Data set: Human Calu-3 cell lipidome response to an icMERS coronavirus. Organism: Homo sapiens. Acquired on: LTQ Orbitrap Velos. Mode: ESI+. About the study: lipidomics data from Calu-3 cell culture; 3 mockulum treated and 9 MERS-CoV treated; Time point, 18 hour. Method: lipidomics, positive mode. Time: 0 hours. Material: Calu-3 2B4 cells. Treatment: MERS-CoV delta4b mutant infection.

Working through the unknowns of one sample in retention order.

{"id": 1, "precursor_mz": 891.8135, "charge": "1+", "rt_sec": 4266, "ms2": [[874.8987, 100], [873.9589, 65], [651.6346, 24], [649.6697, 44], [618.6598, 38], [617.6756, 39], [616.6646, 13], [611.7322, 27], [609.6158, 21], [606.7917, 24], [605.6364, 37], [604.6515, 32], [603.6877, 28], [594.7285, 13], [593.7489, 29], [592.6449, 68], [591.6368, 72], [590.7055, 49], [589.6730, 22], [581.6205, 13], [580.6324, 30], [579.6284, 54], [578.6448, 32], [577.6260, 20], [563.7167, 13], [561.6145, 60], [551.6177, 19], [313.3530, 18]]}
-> Best ion formula, uncertain: C55H107N2O6+. This ion alone may not settle the call.

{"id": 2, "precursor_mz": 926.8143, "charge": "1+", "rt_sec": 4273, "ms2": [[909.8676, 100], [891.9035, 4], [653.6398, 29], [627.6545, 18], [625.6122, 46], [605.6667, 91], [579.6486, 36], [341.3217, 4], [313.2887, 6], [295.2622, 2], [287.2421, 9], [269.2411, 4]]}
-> Ion formula C59H108NO6+; adduct and structure open. A better scan would help confirm this.

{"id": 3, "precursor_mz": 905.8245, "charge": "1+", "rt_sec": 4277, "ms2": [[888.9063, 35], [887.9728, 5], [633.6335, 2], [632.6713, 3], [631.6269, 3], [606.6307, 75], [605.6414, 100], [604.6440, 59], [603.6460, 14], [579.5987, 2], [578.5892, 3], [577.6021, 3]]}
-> Best ion formula, uncertain: C56H109N2O6+. This ion alone may not settle the call.

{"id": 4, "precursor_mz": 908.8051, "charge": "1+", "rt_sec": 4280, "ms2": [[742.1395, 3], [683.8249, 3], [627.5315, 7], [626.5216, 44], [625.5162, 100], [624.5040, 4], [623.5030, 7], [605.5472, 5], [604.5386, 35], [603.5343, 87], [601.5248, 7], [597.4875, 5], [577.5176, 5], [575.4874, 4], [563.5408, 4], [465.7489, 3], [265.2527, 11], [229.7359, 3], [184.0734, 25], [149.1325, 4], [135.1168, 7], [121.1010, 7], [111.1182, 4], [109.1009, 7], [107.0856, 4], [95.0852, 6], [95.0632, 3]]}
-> Best ion formula, uncertain: C59H106NO5+. This ion alone may not settle the call.
Assigned peaks: 95.0852: C7H11+ | 109.1009: C8H13+ | 121.1010: C9H13+ | 135.1168: C10H15+ | 184.0734: C9H12O4+• | 265.2527: C18H33O+ | 563.5408: C37H71O3+ | 577.5176: C37H69O4+ | 597.4875: C39H65O4+ | 603.5343: C39H71O4+ | 623.5030: C41H67O4+ | 625.5162: C41H69O4+

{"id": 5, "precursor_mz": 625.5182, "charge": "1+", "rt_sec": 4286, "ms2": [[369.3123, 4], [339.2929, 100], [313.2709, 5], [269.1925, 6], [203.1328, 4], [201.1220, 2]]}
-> Ion formula C39H70NaO4+; adduct and structure open. This ion alone may not settle the call. Some main peaks are unassigned, so the spectrum may be mixed.

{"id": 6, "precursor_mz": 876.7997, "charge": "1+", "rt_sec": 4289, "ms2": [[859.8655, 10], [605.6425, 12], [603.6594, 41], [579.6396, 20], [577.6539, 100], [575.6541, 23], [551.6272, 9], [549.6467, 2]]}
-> Ion formula C55H106NO6+; adduct and structure open. Class: Glycerolipids. A better scan would help confirm this.

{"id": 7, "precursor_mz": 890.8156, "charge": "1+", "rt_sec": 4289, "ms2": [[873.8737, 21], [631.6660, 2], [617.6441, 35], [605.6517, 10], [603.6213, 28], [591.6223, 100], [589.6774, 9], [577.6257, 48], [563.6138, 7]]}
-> Ion formula C56H108NO6+; adduct and structure open. A better scan would help confirm this. Some main peaks are unassigned, so the spectrum may be mixed.

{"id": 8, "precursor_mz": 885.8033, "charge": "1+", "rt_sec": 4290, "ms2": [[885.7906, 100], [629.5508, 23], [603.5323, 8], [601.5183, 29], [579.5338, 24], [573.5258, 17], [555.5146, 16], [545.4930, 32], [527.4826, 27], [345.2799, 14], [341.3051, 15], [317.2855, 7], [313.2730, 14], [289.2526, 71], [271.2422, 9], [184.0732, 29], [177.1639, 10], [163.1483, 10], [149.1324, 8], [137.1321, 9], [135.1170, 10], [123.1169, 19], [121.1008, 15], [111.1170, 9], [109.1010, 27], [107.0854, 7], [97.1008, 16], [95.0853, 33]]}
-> By mass alone: 163.1483 C12H19+, 149.1324 C11H17+, 137.1321 C10H17+, 135.1170 C10H15+, 123.1169 C9H15+, 121.1008 C9H13+, 111.1170 C8H15+, 109.1010 C8H13+, 107.0854 C8H11+, 97.1008 C7H13+, 95.0853 C7H11+. Formula: undetermined. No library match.

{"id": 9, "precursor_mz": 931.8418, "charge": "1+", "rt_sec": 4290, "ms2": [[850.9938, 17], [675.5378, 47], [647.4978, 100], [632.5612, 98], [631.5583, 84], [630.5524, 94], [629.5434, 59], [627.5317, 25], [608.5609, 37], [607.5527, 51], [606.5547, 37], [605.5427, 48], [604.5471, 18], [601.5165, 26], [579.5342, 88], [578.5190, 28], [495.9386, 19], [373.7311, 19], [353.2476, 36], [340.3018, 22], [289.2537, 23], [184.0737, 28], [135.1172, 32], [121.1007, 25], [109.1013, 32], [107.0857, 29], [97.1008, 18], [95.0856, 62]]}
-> Best ion formula, uncertain: C58H111N2O6+. This ion alone may not settle the call.
Assigned peaks: 95.0856: C7H11+ | 97.1008: C7H13+ | 107.0857: C8H11+ | 109.1013: C8H13+ | 121.1007: C9H13+ | 135.1172: C10H15+ | 184.0737: C9H12O4+• | 289.2537: C20H33O+ | 353.2476: C24H33O2+ | 579.5342: C37H71O4+ | 608.5609: C38H74NO4+ | 627.5317: C36H71N2O6+ | 629.5434: C36H73N2O6+ | 632.5612: C40H74NO4+

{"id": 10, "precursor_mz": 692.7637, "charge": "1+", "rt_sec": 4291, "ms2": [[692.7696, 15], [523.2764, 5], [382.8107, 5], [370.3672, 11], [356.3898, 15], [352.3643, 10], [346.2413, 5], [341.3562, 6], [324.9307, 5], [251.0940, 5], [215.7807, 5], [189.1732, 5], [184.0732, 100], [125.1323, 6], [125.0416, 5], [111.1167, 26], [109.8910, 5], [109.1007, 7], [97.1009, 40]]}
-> By mass alone: 125.1323 C9H17+, 111.1167 C8H15+, 109.1007 C8H13+, 97.1009 C7H13+. Formula: undetermined. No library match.

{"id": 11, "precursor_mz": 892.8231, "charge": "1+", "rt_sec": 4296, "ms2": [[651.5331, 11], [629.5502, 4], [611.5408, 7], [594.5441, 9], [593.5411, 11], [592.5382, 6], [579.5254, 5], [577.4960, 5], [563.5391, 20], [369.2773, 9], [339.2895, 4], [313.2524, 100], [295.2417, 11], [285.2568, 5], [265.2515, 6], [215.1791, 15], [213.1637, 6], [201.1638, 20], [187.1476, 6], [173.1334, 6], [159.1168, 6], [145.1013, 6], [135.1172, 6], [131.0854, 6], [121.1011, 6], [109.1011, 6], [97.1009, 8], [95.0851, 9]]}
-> Best ion formula, uncertain: C56H108NO6+.

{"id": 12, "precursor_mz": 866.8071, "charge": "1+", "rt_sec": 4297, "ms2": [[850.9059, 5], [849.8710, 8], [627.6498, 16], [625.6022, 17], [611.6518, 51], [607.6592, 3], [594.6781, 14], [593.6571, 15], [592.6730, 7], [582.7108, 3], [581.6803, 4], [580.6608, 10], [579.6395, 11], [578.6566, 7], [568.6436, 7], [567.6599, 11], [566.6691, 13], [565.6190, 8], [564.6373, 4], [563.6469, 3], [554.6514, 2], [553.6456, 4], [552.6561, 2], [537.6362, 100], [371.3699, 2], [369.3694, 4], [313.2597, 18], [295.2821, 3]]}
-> Best ion formula, uncertain: C54H106NO6+. What was isolated is the M+2 isotope of that ion.

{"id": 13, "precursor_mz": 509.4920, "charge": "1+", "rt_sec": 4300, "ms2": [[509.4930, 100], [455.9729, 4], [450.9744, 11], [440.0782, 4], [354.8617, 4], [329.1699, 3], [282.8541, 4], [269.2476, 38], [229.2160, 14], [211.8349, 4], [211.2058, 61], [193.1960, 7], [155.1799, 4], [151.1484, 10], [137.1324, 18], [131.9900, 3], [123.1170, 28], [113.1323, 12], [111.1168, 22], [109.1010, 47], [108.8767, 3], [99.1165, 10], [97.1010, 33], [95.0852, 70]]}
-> Best ion formula, uncertain: C33H65O3+. A better scan would help confirm this.
Assigned peaks: 95.0852: C7H11+ | 97.1010: C7H13+ | 99.1165: C7H15+ | 109.1010: C8H13+ | 111.1168: C8H15+ | 113.1323: C8H17+ | 123.1170: C9H15+ | 137.1324: C10H17+ | 151.1484: C11H19+ | 155.1799: C11H23+ | 193.1960: C14H25+ | 211.2058: C14H27O+ | 229.2160: C14H29O2+ | 269.2476: C17H33O2+ | 509.4930: C33H65O3+ precursor

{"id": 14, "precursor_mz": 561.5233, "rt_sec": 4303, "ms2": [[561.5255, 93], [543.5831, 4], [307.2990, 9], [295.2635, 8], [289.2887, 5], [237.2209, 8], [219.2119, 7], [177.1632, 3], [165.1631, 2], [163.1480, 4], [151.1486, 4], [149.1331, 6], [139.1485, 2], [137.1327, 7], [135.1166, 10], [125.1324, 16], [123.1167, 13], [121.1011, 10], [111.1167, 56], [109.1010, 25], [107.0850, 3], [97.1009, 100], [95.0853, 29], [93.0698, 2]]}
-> Formula candidates: C37H69O3+ (94% of fragment height). If C37H69O3+: fragments: 307.2990 C21H39O+, 295.2635 C19H35O2+, 289.2887 C21H37+, 237.2209 C16H29O+, 163.1480 C12H19+, 149.1331 C11H17+, 137.1327 C10H17+, 135.1166 C10H15+, 125.1324 C9H17+, 123.1167 C9H15+, 121.1011 C9H13+, 111.1167 C8H15+, 109.1010 C8H13+, 97.1009 C7H13+, 95.0853 C7H11+. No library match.

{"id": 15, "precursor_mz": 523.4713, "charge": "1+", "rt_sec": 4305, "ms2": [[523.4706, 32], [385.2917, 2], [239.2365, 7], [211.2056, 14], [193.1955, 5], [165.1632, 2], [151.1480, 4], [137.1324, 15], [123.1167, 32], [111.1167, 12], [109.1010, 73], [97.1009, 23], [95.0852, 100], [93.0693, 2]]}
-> Best ion formula, uncertain: C33H63O4+.
Assigned peaks: 95.0852: C7H11+ | 97.1009: C7H13+ | 109.1010: C8H13+ | 111.1167: C8H15+ | 123.1167: C9H15+ | 137.1324: C10H17+ | 151.1480: C11H19+ | 193.1955: C14H25+ | 211.2056: C14H27O+ | 239.2365: C16H31O+ | 523.4706: C33H63O4+ precursor
